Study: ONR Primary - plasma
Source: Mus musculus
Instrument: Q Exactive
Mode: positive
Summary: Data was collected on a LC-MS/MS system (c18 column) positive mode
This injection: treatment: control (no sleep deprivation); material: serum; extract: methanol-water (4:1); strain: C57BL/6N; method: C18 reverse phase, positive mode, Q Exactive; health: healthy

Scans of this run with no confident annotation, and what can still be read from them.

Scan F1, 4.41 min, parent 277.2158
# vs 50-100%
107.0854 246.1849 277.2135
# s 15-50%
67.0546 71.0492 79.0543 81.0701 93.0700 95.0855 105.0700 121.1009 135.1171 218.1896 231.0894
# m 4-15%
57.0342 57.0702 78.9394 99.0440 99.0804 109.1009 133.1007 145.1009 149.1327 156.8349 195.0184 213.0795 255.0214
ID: Ion formula C18H29O2+; adduct and structure open.
Annotated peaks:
  57.0342 C3H5O+
  57.0702 C4H9+
  67.0546 C5H7+
  71.0492 C4H7O+
  79.0543 C6H7+
  81.0701 C6H9+
  93.0700 C7H9+
  95.0855 C7H11+
  99.0440 C5H7O2+
  99.0804 C6H11O+
  105.0700 C8H9+
  107.0854 C8H11+
  109.1009 C8H13+
  121.1009 C9H13+
  133.1007 C10H13+
  135.1171 C10H15+
  145.1009 C11H13+
  149.1327 C11H17+
  277.2135 precursor

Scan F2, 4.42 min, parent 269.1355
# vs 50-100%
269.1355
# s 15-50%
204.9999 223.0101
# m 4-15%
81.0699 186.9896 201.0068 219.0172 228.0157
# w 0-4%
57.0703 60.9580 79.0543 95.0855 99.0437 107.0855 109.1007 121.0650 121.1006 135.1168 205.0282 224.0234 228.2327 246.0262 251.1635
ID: Best ion formula, uncertain: C12H22NaO5+. Much of the strong signal is not assigned to this ion.

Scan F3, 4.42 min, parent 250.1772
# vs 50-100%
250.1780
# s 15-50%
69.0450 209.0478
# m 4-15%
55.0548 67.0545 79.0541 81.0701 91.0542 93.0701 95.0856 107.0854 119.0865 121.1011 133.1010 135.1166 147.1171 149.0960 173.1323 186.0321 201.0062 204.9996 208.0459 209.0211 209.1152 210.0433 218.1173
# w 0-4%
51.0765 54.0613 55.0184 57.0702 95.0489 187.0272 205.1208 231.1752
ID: Ion formula C13H25NNaO2+; adduct and structure open. This ion alone may not settle the call.
Annotated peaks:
  55.0184 C3H3O+
  55.0548 C4H7+
  57.0702 C4H9+
  67.0545 C5H7+
  79.0541 C6H7+
  81.0701 C6H9+
  91.0542 C7H7+
  93.0701 C7H9+
  95.0489 C6H7O+
  95.0856 C7H11+
  107.0854 C8H11+
  119.0865 C9H11+
  121.1011 C9H13+
  133.1010 C10H13+
  135.1166 C10H15+
  147.1171 C11H15+
  149.0960 C10H13O+
  173.1323 C13H17+ (loss of H8NNaO2)
  205.1208 C11H18NaO2+ (loss of C2H7N)
  250.1780 precursor
